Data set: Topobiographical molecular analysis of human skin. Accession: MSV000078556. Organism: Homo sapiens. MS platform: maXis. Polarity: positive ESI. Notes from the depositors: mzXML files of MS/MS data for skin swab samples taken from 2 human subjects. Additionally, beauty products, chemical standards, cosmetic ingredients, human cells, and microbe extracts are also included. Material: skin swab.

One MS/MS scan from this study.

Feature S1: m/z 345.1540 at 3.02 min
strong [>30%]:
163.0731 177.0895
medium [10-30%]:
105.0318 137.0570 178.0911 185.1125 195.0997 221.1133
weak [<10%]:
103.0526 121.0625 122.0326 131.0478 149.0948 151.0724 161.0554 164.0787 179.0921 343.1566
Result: Tentative composition C16H25O8+. This spectrum alone may not be enough to confirm it. Confidence 0.51.
Peak formulas, by exact mass: 195.0997 C11H15O3+; 177.0895 C11H13O2+; 163.0731 C10H11O2+; 149.0948 C10H13O+; 131.0478 C9H7O+; 121.0625 C8H9O+; 105.0318 C7H5O+; 103.0526 C8H7+
